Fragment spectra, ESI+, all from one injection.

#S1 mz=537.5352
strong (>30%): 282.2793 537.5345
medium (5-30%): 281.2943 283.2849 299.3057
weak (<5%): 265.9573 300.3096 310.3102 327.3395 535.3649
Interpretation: [M+H]+ of C34H68N2O2; a weak lead is N-[2-(hexadecanoylamino)ethyl]hexadecanamide, CCCCCCCCCCCCCCCC(=O)NCCNC(=O)CCCCCCCCCCCCCCC or something close to it. Likely class: Fatty Acyls. Eluted at 628 s.
Peak assignments: m/z 281.2943 C18H37N2+; m/z 282.2793 C18H36NO+; m/z 299.3057 C18H39N2O+; m/z 537.5345 C34H69N2O2+ (precursor)
Chance of each structure for C34H68N2O2 [M+H]+: N-[2-(hexadecanoylamino)ethyl]hexadecanamide, CCCCCCCCCCCCCCCC(=O)NCCNC(=O)CCCCCCCCCCCCCCC (0.67); not listed (0.33)

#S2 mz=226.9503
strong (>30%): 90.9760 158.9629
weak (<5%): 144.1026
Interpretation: Probably not a sample metabolite as such: salt cluster ion, C3HO4F3Na3+. A better scan would help confirm this. Eluted at 631 s.

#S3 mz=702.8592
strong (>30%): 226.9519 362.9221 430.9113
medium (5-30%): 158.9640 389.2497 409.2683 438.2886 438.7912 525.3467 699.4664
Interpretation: Probably not a sample metabolite as such: salt cluster ion, C10H6O16F6Na9+. A better scan would help confirm this. Eluted at 632 s.

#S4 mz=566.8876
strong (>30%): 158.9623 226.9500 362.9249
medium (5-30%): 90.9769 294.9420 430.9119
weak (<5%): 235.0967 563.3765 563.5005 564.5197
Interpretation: Likely inorganic or metal-containing ion. Eluted at 636 s.

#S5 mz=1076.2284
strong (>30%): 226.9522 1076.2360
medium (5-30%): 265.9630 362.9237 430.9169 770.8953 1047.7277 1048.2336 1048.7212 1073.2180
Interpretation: Precursor loses CO to 1048.2336. Eluted at 639 s.

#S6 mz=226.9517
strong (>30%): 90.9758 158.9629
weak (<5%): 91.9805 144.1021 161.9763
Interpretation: Probably not a sample metabolite as such: salt cluster ion, C3HO4F3Na3+. Eluted at 639 s.

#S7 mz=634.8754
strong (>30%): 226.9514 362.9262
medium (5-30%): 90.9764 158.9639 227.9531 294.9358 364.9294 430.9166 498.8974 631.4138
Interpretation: Likely inorganic or metal-containing ion. Eluted at 640 s.

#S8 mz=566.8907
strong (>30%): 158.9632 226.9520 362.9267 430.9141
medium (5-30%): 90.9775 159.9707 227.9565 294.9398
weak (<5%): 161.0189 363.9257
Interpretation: Likely inorganic or metal-containing ion. Eluted at 640 s.

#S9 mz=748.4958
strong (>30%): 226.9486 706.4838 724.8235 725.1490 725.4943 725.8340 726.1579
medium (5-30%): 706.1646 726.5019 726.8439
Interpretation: Precursor loses C2H2O to 706.4838. Eluted at 643 s.

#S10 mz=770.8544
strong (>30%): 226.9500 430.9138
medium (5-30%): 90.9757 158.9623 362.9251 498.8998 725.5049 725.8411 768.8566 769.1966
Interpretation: Probably not a sample metabolite as such: salt cluster ion, C11H7O18F6Na10+. A better scan would help confirm this. Eluted at 646 s.

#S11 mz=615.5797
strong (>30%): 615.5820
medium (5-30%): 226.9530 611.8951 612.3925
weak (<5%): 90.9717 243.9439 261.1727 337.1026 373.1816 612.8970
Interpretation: Ion formula probably C38H76N2NaO2+. Another ion of the same compound would help confirm this. Eluted at 647 s.

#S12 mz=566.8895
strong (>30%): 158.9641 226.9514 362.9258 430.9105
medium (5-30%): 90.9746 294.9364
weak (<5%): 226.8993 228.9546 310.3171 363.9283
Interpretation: Likely inorganic or metal-containing ion. Eluted at 647 s.

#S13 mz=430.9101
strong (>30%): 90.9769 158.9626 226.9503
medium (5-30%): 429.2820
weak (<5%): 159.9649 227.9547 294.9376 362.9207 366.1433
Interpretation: Likely inorganic or metal-containing ion. Eluted at 648 s.

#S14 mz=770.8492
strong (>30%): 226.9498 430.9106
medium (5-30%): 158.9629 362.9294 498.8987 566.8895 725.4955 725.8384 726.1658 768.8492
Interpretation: Probably not a sample metabolite as such: salt cluster ion, C11H7O18F6Na10+. A better scan would help confirm this. Eluted at 648 s.

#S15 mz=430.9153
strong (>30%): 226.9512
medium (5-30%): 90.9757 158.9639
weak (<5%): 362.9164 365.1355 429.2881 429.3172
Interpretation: Likely inorganic or metal-containing ion. Eluted at 649 s.

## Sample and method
Organism or sample type: Homo sapiens
Mass spectrometer: maXis
Preparation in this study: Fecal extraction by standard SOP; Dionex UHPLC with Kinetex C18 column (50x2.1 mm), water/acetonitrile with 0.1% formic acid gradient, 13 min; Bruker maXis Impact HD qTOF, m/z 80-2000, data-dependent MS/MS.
This injection: material: feces
Data set: Danone fermentation study
